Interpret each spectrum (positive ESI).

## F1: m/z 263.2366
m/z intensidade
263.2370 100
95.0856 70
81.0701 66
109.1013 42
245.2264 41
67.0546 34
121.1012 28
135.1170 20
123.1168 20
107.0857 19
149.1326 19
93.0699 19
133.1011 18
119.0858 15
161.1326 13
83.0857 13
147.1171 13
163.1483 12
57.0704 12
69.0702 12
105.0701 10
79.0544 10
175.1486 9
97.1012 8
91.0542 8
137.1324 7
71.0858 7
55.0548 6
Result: The ion is C18H31O+. Likely class: Fatty Acyls. (p = 1.00). Observed at 6.3 min.
Annotated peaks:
- 55.0548 C4H7+
- 57.0704 C4H9+
- 67.0546 C5H7+
- 69.0702 C5H9+
- 71.0858 C5H11+
- 79.0544 C6H7+
- 81.0701 C6H9+
- 83.0857 C6H11+
- 91.0542 C7H7+
- 93.0699 C7H9+
- 95.0856 C7H11+
- 97.1012 C7H13+
- 105.0701 C8H9+
- 107.0857 C8H11+
- 109.1013 C8H13+
- 119.0858 C9H11+
- 121.1012 C9H13+
- 123.1168 C9H15+
- 133.1011 C10H13+
- 135.1170 C10H15+
- 137.1324 C10H17+
- 147.1171 C11H15+
- 149.1326 C11H17+
- 161.1326 C12H17+
- 163.1483 C12H19+
- 175.1486 C13H19+ (loss of C5H12O)
- 245.2264 C18H29+ (loss of H2O)
- 263.2370 precursor

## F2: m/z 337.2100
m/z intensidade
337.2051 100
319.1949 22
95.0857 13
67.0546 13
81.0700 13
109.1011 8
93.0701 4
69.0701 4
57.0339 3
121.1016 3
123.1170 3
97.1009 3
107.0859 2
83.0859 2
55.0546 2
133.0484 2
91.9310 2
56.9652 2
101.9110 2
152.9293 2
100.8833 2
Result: Fragments with one fitting formula: 123.1170 C9H15+, 121.1016 C9H13+, 109.1011 C8H13+, 107.0859 C8H11+, 97.1009 C7H13+, 95.0857 C7H11+, 93.0701 C7H9+, 83.0859 C6H11+, 81.0700 C6H9+, 69.0701 C5H9+, 67.0546 C5H7+, 57.0339 C3H5O+, 55.0546 C4H7+. Observed at 6.3 min.

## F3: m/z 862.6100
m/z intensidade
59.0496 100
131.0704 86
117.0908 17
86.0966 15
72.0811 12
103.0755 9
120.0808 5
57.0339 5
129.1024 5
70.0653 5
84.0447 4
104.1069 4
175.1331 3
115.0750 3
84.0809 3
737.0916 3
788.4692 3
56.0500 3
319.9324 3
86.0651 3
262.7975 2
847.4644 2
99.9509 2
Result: Fragments with one fitting formula: 131.0704 C6H11O3+, 120.0808 C8H10N+, 103.0755 C5H11O2+, 86.0966 C5H12N+, 72.0811 C4H10N+, 59.0496 C3H7O+. Observed at 6.4 min.

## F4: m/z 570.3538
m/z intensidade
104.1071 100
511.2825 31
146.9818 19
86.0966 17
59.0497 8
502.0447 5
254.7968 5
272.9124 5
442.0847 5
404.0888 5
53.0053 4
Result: Tentatively the lipid LPC 20:2 (C28H54NO7P, [M+Na]+). (p = 0.53). Observed at 6.6 min.
Annotated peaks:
- 59.0497 C3H7O+
- 86.0966 C5H12N+
- 104.1071 C5H14NO+
- 146.9818 C2H5NaO4P+
- 511.2825 C25H45NaO7P+ (loss of C3H9N)

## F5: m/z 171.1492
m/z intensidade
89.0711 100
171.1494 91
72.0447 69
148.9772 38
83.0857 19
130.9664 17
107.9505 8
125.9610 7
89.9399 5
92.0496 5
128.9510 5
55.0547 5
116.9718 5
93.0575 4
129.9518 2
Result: Tentatively 3-Cyclohexyl-1,1-dimethylurea, CN(C)C(=O)NC1CCCCC1 (C9H18N2O, [M+H]+). (p = 0.58). Observed at 6.6 min.
Annotated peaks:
- 55.0547 C4H7+
- 72.0447 C3H6NO+ (loss of C6H13N)
- 83.0857 C6H11+ (loss of C3H8N2O)
- 89.0711 C3H9N2O+ (loss of C6H10)
- 92.0496 C6H6N+ (loss of C3H13NO)
- 171.1494 precursor
Ranked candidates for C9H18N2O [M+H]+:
- 3-Cyclohexyl-1,1-dimethylurea, CN(C)C(=O)NC1CCCCC1 58%
- none of these 42%

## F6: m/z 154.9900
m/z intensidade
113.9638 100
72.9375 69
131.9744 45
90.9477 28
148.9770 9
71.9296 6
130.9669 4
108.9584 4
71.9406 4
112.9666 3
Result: Reads as inorganic or metal-containing ion. (p = 0.80). Observed at 6.6 min.

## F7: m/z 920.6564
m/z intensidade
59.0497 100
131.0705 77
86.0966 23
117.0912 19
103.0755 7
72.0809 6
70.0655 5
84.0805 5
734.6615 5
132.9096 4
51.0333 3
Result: Fragments with one fitting formula: 131.0705 C6H11O3+, 117.0912 C6H13O2+, 103.0755 C5H11O2+, 86.0966 C5H12N+, 72.0809 C4H10N+, 70.0655 C4H8N+, 59.0497 C3H7O+. Observed at 6.6 min.

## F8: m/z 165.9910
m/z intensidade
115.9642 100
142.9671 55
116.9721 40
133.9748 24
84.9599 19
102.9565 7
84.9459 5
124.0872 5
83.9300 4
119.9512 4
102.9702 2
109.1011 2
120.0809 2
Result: Reads as inorganic or metal-containing ion. (p = 0.80). Observed at 6.7 min.

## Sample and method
Source: Mus musculus
MS platform: Q Exactive
Material: caecum
Extract: methanol-water (1:1)
Method: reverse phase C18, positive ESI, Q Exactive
Project: ABX 3D Mouse Plates 1-16
Tags: 3DMouse
